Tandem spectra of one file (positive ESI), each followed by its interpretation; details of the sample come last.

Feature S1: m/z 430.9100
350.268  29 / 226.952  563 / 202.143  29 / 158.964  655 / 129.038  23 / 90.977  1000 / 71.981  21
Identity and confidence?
Likely inorganic or metal-containing ion. Estimated probability 0.80. Elutes at 10.3 min.

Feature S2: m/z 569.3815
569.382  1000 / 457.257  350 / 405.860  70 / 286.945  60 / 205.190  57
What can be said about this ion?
Ion C33H54NaO6+, likely [M+Na]+ of C33H54O6; structure open. Estimated probability 0.89. Elutes at 10.3 min.
Peaks:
457.257: C25H38NaO6+ (C8H16 lost)
569.382: C33H54NaO6+ precursor
Structure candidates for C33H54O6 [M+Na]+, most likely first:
Tris(2-ethylhexyl)trimellitate, CCCCC(CC)COC(=O)c1ccc(C(=O)OCC(CC)CCCC)c(C(=O)OCC(CC)CCCC)c1: 0.36
trioctyl benzene-1,2,4-tricarboxylate, CCCCCCCCOC(=O)c1ccc(C(=O)OCCCCCCCC)c(C(=O)OCCCCCCCC)c1: 0.12
trioctan-2-yl benzene-1,2,4-tricarboxylate, CCCCCCC(C)OC(=O)c1ccc(C(=O)OC(C)CCCCCC)c(C(=O)OC(C)CCCCCC)c1: 0.11
tris(6-methylheptyl) benzene-1,2,4-tricarboxylate, CC(C)CCCCCOC(=O)c1ccc(C(=O)OCCCCCC(C)C)c(C(=O)OCCCCCC(C)C)c1: 0.06
trioctan-3-yl benzene-1,2,4-tricarboxylate, CCCCCC(CC)OC(=O)c1ccc(C(=O)OC(CC)CCCCC)c(C(=O)OC(CC)CCCCC)c1: 0.04
none of these: 0.31

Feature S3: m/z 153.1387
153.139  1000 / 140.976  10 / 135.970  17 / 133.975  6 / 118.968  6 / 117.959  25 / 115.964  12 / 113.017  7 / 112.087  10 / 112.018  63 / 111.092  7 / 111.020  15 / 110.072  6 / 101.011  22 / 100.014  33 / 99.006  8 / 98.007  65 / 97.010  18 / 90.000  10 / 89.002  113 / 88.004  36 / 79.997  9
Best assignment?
The ion is C9H17N2+. This ion alone may not settle the call. Elutes at 10.4 min.

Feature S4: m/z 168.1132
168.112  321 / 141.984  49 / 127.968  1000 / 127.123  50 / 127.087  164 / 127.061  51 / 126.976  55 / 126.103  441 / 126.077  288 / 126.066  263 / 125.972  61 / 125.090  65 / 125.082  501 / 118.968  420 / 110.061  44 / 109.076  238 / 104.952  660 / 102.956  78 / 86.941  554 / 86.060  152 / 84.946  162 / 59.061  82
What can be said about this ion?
The ion is C8H14N3O+. This ion alone may not settle the call. Much of the strong signal is not assigned to this ion. Elutes at 10.3 min.

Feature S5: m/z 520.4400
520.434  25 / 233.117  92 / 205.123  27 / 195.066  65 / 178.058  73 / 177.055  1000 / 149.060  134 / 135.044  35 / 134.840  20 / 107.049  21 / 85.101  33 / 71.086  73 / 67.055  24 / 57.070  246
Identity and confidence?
Tentative formulas, best first: C29H62NO4S+ (70% of fragment height). If C29H62NO4S+: fragments: 71.086 C5H11+, 57.070 C4H9+. Elutes at 10.2 min.

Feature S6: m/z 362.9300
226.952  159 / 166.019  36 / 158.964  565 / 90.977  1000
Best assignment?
Likely salt cluster ion: C2H9O10SNa6+. Estimated probability 0.97. Elutes at 10.3 min.

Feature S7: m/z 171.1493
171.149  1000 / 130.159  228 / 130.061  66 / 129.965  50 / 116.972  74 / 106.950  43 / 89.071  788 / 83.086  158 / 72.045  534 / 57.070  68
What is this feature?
Tentatively 3-Cyclohexyl-1,1-dimethylurea, CN(C)C(=O)NC1CCCCC1 (C9H18N2O, [M+H]+). Estimated probability 0.54. Elutes at 10.4 min.
Peaks:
57.070: C4H9+ (C5H10N2O lost)
72.045: C3H6NO+ (C6H13N lost)
83.086: C6H11+ (C3H8N2O lost)
89.071: C3H9N2O+ (C6H10 lost)
171.149: C9H19N2O+ precursor
Structure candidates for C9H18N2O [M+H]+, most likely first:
3-Cyclohexyl-1,1-dimethylurea, CN(C)C(=O)NC1CCCCC1: 0.54
none of these: 0.46

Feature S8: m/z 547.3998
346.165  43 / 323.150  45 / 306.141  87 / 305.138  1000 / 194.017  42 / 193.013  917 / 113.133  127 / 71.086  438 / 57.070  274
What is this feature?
Ion C33H55O6+, likely [M+H]+ of C33H54O6; structure open. Likely class: Benzene and substituted derivatives. Estimated probability 1.00. Elutes at 10.3 min.
Peaks:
57.070: C4H9+
71.086: C5H11+
113.133: C8H17+
193.013: C9H5O5+
305.138: C17H21O5+
323.150: C17H23O6+
Structure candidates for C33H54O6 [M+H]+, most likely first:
Tris(2-ethylhexyl)trimellitate, CCCCC(CC)COC(=O)c1ccc(C(=O)OCC(CC)CCCC)c(C(=O)OCC(CC)CCCC)c1: 0.30
tris(6-methylheptyl) benzene-1,2,4-tricarboxylate, CC(C)CCCCCOC(=O)c1ccc(C(=O)OCCCCCC(C)C)c(C(=O)OCCCCCC(C)C)c1: 0.12
trioctyl benzene-1,2,4-tricarboxylate, CCCCCCCCOC(=O)c1ccc(C(=O)OCCCCCCCC)c(C(=O)OCCCCCCCC)c1: 0.11
tris(2-ethylhexyl) benzene-1,2,3-tricarboxylate, CCCCC(CC)COC(=O)c1cccc(C(=O)OCC(CC)CCCC)c1C(=O)OCC(CC)CCCC: 0.04
tris(6-methylheptyl) benzene-1,2,3-tricarboxylate, CC(C)CCCCCOC(=O)c1cccc(C(=O)OCCCCCC(C)C)c1C(=O)OCCCCCC(C)C: 0.04
none of these: 0.39

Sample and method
Acquired on: Q Exactive
Sample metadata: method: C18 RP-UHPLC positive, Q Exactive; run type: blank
Study: cheese cultures - Jan 2018
Tags: cheese, bacteria, fungi, untargeted
